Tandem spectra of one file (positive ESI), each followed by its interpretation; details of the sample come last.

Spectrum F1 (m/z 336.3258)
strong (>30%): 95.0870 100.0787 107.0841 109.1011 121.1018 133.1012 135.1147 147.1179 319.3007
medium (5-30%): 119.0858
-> Composition C22H42NO+; not identified further. This scan alone may not settle the call. Eluted at 8.0 min.

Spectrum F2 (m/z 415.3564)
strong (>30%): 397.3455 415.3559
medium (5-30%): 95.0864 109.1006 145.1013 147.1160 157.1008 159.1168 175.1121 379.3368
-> C28H47O2+; most likely C28H46O2 as [M+H]+. No structure assigned. Class: Steroids and steroid derivatives. Eluted at 8.4 min.
Peak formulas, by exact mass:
- 415.3559 = C28H47O2+ precursor
- 397.3455 = C28H45O+
- 379.3368 = C28H43+
- 175.1121 = C12H15O+
- 159.1168 = C12H15+
- 157.1008 = C12H13+
- 147.1160 = C11H15+
- 145.1013 = C11H13+
- 109.1006 = C8H13+
- 95.0864 = C7H11+
Ranked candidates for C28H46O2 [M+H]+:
- CC(C)C(C)CCC(C)C1CCC2C3C(C=O)=C4CC(O)CCC4(C)C3CCC12C, p=17%
- 7-Ketocampesterol, CC(C)C(C)CCC(C)C1CCC2C3C(=O)C=C4CC(O)CCC4(C)C3CCC12C, p=12%
- CCC(CCCC1CCC2C3C(=O)C=C4CC(O)CCC4(C)C3CCC12C)C(C)C, p=3%
- other, p=68%

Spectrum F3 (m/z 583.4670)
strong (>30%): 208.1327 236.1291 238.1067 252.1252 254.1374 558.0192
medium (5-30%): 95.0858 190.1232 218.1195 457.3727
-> Small ions: 95.0858 C7H11+. Eluted at 8.4 min.

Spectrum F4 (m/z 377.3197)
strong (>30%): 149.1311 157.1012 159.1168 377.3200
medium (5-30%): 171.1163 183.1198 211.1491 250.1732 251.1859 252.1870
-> Composition C28H41+; not identified further. This scan alone may not settle the call. Eluted at 8.1 min.
Peak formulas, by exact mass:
- 377.3200 = C28H41+ precursor
- 252.1870 = C19H24+•
- 171.1163 = C13H15+
- 159.1168 = C12H15+
- 157.1012 = C12H13+

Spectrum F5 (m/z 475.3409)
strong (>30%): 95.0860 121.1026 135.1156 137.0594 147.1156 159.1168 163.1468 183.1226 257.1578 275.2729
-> Composition C29H47O5+; not identified further. Eluted at 7.7 min.

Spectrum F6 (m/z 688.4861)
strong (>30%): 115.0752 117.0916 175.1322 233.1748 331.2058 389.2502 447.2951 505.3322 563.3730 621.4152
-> Small ions: 117.0916 C6H13O2+, 115.0752 C6H11O2+. Eluted at 8.2 min.

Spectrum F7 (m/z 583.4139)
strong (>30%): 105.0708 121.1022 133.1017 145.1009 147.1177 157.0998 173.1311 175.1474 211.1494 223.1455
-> C40H55O3+; most likely C40H54O3 as [M+H]+. No structure assigned. Eluted at 7.9 min.

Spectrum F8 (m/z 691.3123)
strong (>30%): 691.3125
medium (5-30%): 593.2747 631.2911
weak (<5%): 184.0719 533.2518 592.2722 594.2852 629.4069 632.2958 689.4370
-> Mass differences fit C2H4O2 to 631.2911. Eluted at 7.8 min.

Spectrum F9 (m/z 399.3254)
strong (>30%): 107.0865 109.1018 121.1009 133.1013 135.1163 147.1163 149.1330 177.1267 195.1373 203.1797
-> Best ion formula, uncertain: C27H43O2+. Eluted at 7.8 min.
Peak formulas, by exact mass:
- 203.1797 = C15H23+
- 195.1373 = C12H19O2+
- 177.1267 = C12H17O+
- 149.1330 = C11H17+
- 147.1163 = C11H15+
- 135.1163 = C10H15+
- 133.1013 = C10H13+
- 121.1009 = C9H13+
- 109.1018 = C8H13+

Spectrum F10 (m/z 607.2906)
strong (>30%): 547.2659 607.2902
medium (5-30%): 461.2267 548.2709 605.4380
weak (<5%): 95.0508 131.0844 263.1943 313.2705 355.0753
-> Best ion formula, uncertain: C36H39N4O5+. This scan alone may not settle the call. Eluted at 8.2 min.

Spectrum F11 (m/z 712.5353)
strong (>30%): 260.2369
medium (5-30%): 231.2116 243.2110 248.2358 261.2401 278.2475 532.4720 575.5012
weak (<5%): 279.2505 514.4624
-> Tentatively the lipid HexCer 34:3;O3 (C40H73NO9, [M+H]+). Eluted at 8.3 min.
Peak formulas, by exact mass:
- 575.5012 = C37H67O4+
- 532.4720 = C34H62NO3+
- 514.4624 = C34H60NO2+
- 278.2475 = C18H32NO+
- 260.2369 = C18H30N+
- 248.2358 = C17H30N+
- 243.2110 = C18H27+
- 231.2116 = C17H27+

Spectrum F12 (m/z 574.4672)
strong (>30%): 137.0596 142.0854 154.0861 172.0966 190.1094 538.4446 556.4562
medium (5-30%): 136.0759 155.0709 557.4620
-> Best ion formula, uncertain: C32H64NO7+. Eluted at 8.1 min.
Peak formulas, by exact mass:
- 556.4562 = C32H62NO6+
- 538.4446 = C32H60NO5+
- 172.0966 = C8H14NO3+
- 155.0709 = C8H11O3+
- 154.0861 = C8H12NO2+
- 142.0854 = C7H12NO2+
- 137.0596 = C8H9O2+
- 136.0759 = C8H10NO+

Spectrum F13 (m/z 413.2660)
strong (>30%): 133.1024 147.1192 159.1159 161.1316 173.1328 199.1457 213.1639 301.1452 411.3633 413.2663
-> C24H38NaO4+; most likely C24H38O4 as [M+Na]+. No structure assigned. Class: Steroids and steroid derivatives. Eluted at 8.4 min.
Peak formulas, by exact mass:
- 413.2663 = C24H38NaO4+ precursor
- 213.1639 = C16H21+
- 173.1328 = C13H17+
- 161.1316 = C12H17+
- 159.1159 = C12H15+
Ranked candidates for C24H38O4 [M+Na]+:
- Apocholic acid, CC(CCC(=O)O)C1CCC2=C3CCC4CC(O)CCC4(C)C3CC(O)C21C, p=46%
- other, p=54%

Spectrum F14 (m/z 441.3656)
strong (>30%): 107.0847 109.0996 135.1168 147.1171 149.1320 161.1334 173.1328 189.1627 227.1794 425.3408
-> Small ions: 173.1328 C13H17+, 149.1320 C11H17+, 147.1171 C11H15+, 135.1168 C10H15+, 107.0847 C8H11+. Eluted at 8.1 min.

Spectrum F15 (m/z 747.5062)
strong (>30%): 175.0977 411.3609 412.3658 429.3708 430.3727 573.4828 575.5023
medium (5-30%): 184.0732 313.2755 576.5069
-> No confident match or formula. Eluted at 7.7 min.

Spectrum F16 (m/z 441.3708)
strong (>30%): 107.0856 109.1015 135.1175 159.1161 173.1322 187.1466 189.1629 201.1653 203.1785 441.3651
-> Tentative formulas, best first: C30H49O2+, score 0.90. If C30H49O2+: main product ions: 203.1785 C15H23+, 189.1629 C14H21+, 173.1322 C13H17+, 159.1161 C12H15+, 135.1175 C10H15+, 109.1015 C8H13+, 107.0856 C8H11+. Eluted at 8.1 min.

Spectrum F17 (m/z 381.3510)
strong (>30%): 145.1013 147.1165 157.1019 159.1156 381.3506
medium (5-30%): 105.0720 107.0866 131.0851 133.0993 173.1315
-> Composition C28H45+; not identified further. Class: Steroids and steroid derivatives. Eluted at 8.2 min.
Peak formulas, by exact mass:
- 381.3506 = C28H45+ precursor
- 173.1315 = C13H17+
- 157.1019 = C12H13+
- 147.1165 = C11H15+
- 145.1013 = C11H13+
- 131.0851 = C10H11+

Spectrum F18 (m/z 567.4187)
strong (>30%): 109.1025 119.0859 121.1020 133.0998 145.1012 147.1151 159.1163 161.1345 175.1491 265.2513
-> C40H55O2+; most likely C40H54O2 as [M+H]+. No structure assigned. Eluted at 7.8 min.

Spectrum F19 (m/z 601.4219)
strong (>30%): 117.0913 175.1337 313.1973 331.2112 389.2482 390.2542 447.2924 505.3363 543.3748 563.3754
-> Best ion formula, uncertain: C40H57O4+. This scan alone may not settle the call. Eluted at 7.6 min.

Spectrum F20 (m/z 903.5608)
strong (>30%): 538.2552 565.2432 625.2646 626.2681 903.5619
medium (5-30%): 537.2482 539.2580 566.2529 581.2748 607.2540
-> Best ion formula, uncertain: C55H75N4O7+. This scan alone may not settle the call. Eluted at 7.9 min.
Peak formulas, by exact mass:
- 625.2646 = C35H37N4O7+
- 607.2540 = C35H35N4O6+
- 581.2748 = C34H37N4O5+
- 566.2529 = C35H36NO6+
- 565.2432 = C33H33N4O5+
- 538.2552 = C29H36N3O7+
- 537.2482 = C32H33N4O4+
Ranked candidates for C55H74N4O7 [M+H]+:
- C=Cc1c(C)c2cc3nc(c4c5nc(cc6[nH]c(cc1[nH]2)c(C)c6CC)C(C)=C5C(=O)OC4(O)C(=O)OC)C(CCC(=O)OCC=C(C)CCCC(C)CCCC(C)CCCC(C)C)C3C, p=10%
- C=Cc1c(C)c2cc3nc(c4c5nc(cc6[nH]c(cc1[nH]2)c(C)c6CC)C(C)=C5C1(O)OOC41C(=O)OC)C(CCC(=O)OCC=C(C)CCCC(C)CCCC(C)CCCC(C)C)C3C, p=5%
- other, p=85%

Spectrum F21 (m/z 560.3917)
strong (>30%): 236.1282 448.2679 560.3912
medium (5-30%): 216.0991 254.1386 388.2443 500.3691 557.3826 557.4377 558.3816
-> C31H55NNaO6+; most likely C31H55NO6 as [M+Na]+. No structure assigned. Eluted at 8.4 min.
Peak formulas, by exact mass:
- 560.3912 = C31H55NNaO6+ precursor
- 500.3691 = C29H51NNaO4+
- 448.2679 = C23H39NNaO6+
- 388.2443 = C21H35NNaO4+
- 254.1386 = C13H20NO4+
- 236.1282 = C13H18NO3+
- 216.0991 = C11H15NNaO2+

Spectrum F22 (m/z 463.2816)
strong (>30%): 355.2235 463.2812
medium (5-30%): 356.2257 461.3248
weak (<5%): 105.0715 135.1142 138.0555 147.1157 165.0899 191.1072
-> Best ion formula, uncertain: C28H40NaO4+. Class: Prenol lipids. Eluted at 7.7 min.
Peak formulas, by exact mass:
- 463.2812 = C28H40NaO4+ precursor
- 355.2235 = C21H32NaO3+
- 191.1072 = C12H15O2+
- 165.0899 = C10H13O2+
Ranked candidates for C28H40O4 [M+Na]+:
- Jiangxienone, CC(C)C(C)C=CC(C)C1CCC2C(=CC(=O)OC3(C)CCC=CC3=O)C(=O)CCC21C, p=38%
- 6-deoxytolypodiol, COC(=O)c1ccc2c(c1)CC1C(C)(CCC3C1(C)CCC1C(C)(C)CCC(O)C13C)O2, p=4%
- CC(C)C(C)CCC(C)C1C=CC2C(=CC(=O)OC3(C)CCC=CC3=O)C(=O)CCC21C (in silico), p=3%
- other, p=55%

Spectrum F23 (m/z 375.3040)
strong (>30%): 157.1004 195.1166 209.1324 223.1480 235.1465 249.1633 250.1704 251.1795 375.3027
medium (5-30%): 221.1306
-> Best ion formula, uncertain: C28H39+. This scan alone may not settle the call. Eluted at 7.9 min.
Peak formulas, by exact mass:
- 375.3027 = C28H39+ precursor
- 251.1795 = C19H23+
- 250.1704 = C19H22+•
- 249.1633 = C19H21+
- 223.1480 = C17H19+
- 209.1324 = C16H17+
- 195.1166 = C15H15+
- 157.1004 = C12H13+

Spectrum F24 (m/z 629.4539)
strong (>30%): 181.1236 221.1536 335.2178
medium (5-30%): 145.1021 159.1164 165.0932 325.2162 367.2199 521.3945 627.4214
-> Composition C42H61O4+; not identified further. This scan alone may not settle the call. Eluted at 7.7 min.

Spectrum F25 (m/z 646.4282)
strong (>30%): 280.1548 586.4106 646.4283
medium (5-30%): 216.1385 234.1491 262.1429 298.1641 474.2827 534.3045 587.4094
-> C35H61NNaO8+; most likely C35H61NO8 as [M+Na]+. No structure assigned. Eluted at 8.3 min.
Peak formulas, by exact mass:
- 646.4283 = C35H61NNaO8+ precursor
- 586.4106 = C35H56NO6+
- 534.3045 = C27H45NNaO8+
- 474.2827 = C25H41NNaO6+
- 298.1641 = C15H24NO5+
- 280.1548 = C15H22NO4+
- 262.1429 = C15H20NO3+
- 234.1491 = C14H20NO2+
- 216.1385 = C14H18NO+

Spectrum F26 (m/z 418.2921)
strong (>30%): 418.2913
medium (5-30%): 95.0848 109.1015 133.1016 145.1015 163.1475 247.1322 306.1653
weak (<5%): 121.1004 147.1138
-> Small ions: 163.1475 C12H19+, 145.1015 C11H13+, 133.1016 C10H13+, 121.1004 C9H13+, 109.1015 C8H13+, 95.0848 C7H11+. Eluted at 7.6 min.

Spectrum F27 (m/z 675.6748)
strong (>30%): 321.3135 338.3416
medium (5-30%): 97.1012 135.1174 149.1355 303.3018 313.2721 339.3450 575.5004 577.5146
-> Best ion formula, uncertain: C44H87N2O2+. Eluted at 8.4 min.
Peak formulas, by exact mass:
- 338.3416 = C22H44NO+
- 321.3135 = C22H41O+
- 303.3018 = C17H39N2O2+
- 135.1174 = C10H15+
- 97.1012 = C7H13+

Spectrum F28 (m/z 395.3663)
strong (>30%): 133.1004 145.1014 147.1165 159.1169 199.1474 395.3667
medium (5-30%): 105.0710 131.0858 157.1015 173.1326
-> Best ion formula, uncertain: C29H47+. Class: Steroids and steroid derivatives. Eluted at 8.4 min.
Peak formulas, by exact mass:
- 395.3667 = C29H47+ precursor
- 199.1474 = C15H19+
- 173.1326 = C13H17+
- 159.1169 = C12H15+
- 157.1015 = C12H13+
- 147.1165 = C11H15+
- 145.1014 = C11H13+
- 133.1004 = C10H13+
- 131.0858 = C10H11+
Ranked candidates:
- Ikshusterol, CCC(CCC(C)C1CCC2C3C(O)C=C4CC(O)CCC4(C)C3CCC12C)C(C)C as [M+H-2H2O]+, p=19%
- Stigmast-4-ene-3,6-diol, CCC(CCC(C)C1CCC2C3CC(O)C4=CC(O)CCC4(C)C3CCC12C)C(C)C as [M+H-2H2O]+, p=4%
- CCC(CCC(C)C1CCC2C3C=CC4=CC=CCC4(C)C3CCC12C)C(C)C as [M+H]+, p=4%
- other, p=73%

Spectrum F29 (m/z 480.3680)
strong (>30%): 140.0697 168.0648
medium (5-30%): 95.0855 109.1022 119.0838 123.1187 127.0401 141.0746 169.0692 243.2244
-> Best ion formula, uncertain: C28H50NO5+. Eluted at 8.1 min.
Peak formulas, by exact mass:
- 168.0648 = C8H10NO3+
- 140.0697 = C7H10NO2+
- 95.0855 = C7H11+

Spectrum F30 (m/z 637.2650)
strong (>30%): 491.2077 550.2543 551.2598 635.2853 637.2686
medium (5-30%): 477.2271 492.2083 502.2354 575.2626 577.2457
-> Mass differences fit C2H4O2 to 577.2457, C6H10O4 to 491.2077. Eluted at 7.8 min.

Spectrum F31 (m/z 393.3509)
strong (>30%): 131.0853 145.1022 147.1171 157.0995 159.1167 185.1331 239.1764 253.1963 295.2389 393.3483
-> Composition C29H45+; not identified further. Eluted at 8.3 min.

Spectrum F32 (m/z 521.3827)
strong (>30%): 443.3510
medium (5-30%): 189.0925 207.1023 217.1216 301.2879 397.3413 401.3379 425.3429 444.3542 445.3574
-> C31H53O6+; most likely C31H52O6 as [M+H]+. No structure assigned. Eluted at 7.9 min.
Peak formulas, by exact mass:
- 443.3510 = C29H47O3+
- 425.3429 = C29H45O2+
- 301.2879 = C22H37+
- 217.1216 = C14H17O2+
- 207.1023 = C12H15O3+
Ranked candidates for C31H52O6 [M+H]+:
- CC(=O)OC1CC(C)C(O)(CCC2=CC(=O)OC2)C2(CCCC(C)CCC(C)C)C(O)CCC(C)(C)C12, p=17%
- other, p=83%

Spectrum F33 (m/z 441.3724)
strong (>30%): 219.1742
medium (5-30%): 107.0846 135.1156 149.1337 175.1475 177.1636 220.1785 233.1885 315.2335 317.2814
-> C30H49O2+; most likely C30H48O2 as [M+H]+. No structure assigned. This scan alone may not settle the call. Eluted at 7.7 min.
Peak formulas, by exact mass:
- 219.1742 = C15H23O+
- 177.1636 = C13H21+
- 175.1475 = C13H19+
- 107.0846 = C8H11+
Ranked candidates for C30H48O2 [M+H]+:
- 22-Hydoxy-2-hopen-1-one, CC(C)(O)C1CCC2(C)C1CCC1(C)C2CCC2C3(C)C(=O)C=CC(C)(C)C3CCC21C, p=24%
- Soyaspongenol C, CC1(C)C=CC2(C)CCC3(C)C(=CCC4C5(C)CCC(O)C(C)(CO)C5CCC43C)C2C1, p=11%
- other, p=65%

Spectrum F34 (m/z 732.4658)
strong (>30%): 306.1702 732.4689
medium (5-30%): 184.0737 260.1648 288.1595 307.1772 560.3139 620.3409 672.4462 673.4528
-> Mass differences fit C2H4O2 to 672.4462. Eluted at 8.2 min.

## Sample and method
Organism or sample type: Atta texana
Acquired on: maXis
Extract: dichloromethane-methanol (2:1)
Method: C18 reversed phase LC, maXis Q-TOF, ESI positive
Material: fungus garden
Setting: fungus garden layer A
Title: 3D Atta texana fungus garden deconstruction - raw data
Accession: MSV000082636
